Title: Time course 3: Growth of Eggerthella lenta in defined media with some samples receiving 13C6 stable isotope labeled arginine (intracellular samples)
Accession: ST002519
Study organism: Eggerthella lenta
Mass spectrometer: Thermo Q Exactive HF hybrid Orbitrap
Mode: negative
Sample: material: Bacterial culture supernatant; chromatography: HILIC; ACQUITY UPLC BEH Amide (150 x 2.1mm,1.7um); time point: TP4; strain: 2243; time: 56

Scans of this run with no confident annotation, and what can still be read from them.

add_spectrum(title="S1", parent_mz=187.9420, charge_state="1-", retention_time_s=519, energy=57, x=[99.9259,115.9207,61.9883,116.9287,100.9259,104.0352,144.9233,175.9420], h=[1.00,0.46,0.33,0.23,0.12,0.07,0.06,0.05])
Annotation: Likely inorganic or metal-containing ion.

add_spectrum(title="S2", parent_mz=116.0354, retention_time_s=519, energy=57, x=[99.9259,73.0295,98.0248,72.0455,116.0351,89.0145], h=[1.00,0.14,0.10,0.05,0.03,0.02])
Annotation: Composition C4H6NO3-; not identified further. Some main peaks are unassigned, so the spectrum may be mixed. The spectrum may be mixed.

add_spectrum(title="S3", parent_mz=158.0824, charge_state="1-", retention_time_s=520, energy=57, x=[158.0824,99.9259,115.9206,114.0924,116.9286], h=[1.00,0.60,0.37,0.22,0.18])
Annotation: Likely inorganic or metal-containing ion.

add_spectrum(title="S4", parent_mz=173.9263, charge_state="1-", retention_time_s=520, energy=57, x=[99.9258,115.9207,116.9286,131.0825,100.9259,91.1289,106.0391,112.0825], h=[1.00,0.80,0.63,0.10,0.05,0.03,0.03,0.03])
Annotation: Likely metal adduct ion.

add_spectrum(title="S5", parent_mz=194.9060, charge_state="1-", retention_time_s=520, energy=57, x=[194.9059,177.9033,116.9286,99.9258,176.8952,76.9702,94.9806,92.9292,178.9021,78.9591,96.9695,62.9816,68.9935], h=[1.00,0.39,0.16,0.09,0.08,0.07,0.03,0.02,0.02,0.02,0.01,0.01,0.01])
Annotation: Likely inorganic or metal-containing ion.

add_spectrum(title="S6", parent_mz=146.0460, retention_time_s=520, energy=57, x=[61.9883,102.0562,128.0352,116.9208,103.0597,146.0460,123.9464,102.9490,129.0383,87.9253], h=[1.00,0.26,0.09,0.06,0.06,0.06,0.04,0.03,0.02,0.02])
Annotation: No annotation. The spectrum may be mixed.

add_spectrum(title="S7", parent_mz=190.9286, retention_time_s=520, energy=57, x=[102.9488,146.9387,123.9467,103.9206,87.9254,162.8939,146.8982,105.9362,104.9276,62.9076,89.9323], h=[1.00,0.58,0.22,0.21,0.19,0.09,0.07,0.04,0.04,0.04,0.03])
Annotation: Likely inorganic or metal-containing ion.

add_spectrum(title="S8", parent_mz=172.0229, retention_time_s=521, energy=57, x=[104.0354,99.9260,115.9203,72.0091,74.0248,97.9313,113.9260,104.9063,114.9343], h=[1.00,0.74,0.17,0.15,0.13,0.10,0.08,0.07,0.07], annotation=["C3H6NO3- (loss of CHNaO2)","","","C2H2NO2- (loss of C2H5NaO3)","C2H4NO2- (loss of C2H3NaO3)","","","",""])
Annotation: Ion formula probably C4H7NNaO5-. Another ion of the same compound would help confirm this.

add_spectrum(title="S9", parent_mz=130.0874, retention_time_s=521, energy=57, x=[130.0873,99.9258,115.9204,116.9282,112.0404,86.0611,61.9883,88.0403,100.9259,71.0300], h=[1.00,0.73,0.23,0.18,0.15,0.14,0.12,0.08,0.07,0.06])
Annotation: Ion formula probably C6H12NO2-. Some main peaks are unassigned, so the spectrum may be mixed.

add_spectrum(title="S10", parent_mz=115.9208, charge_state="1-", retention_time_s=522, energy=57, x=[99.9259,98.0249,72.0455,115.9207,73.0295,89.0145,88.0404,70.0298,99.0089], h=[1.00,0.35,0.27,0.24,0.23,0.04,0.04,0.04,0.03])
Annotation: No annotation.

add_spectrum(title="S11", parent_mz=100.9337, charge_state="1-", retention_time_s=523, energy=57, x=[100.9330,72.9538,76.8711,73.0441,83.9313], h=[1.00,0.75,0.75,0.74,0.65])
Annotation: Likely inorganic or metal-containing ion.

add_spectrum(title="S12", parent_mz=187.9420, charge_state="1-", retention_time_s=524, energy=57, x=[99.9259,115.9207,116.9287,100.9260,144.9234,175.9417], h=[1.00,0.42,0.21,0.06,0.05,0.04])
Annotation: Likely inorganic or metal-containing ion.

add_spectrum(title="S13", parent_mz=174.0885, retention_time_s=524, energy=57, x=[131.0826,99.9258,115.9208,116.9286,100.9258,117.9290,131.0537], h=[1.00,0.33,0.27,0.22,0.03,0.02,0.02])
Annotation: Losses from the precursor: HNCO to 131.0826. The spectrum may be mixed.

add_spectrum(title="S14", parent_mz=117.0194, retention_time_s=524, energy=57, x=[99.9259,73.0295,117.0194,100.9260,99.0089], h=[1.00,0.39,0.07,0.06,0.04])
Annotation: [M-H]- of C4H6O4, probably Succinic acid, O=C(O)CCC(=O)O. The spectrum may be mixed.

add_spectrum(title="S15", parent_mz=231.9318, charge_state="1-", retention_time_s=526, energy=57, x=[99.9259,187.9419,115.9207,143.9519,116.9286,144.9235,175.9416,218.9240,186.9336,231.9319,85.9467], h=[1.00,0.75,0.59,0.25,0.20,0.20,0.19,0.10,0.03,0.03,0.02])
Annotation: Likely inorganic or metal-containing ion.

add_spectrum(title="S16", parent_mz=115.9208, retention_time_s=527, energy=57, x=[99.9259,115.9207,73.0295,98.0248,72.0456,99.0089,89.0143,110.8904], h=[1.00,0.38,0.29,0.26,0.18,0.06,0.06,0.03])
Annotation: No annotation.

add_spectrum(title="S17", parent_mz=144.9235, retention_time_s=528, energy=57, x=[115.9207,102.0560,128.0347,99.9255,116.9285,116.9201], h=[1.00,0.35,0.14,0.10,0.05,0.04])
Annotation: Likely metal adduct ion.

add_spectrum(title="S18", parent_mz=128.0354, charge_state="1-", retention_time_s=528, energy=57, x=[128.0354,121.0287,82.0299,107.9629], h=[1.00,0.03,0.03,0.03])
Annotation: Composition C5H6NO3-; not identified further.

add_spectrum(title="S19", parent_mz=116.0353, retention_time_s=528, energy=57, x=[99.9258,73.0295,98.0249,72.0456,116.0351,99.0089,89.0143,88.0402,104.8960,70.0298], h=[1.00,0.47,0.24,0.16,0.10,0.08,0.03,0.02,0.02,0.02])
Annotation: Composition C4H6NO3-; not identified further. The spectrum may be mixed.

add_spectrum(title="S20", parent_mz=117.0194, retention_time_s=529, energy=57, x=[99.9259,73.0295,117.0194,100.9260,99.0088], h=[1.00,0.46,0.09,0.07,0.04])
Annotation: [M-H]- of C4H6O4, probably Succinic acid, O=C(O)CCC(=O)O. The spectrum may be mixed.

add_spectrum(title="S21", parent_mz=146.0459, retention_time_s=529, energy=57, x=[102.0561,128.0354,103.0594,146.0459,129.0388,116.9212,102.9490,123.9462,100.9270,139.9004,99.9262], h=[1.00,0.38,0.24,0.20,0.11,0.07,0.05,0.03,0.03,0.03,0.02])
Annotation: Losses from the precursor: H2O to 128.0354, CO2 to 102.0561.

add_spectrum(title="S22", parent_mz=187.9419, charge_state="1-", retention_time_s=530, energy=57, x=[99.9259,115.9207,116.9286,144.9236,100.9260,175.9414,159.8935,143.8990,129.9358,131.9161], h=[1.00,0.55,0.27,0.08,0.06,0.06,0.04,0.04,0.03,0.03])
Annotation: Likely inorganic or metal-containing ion.
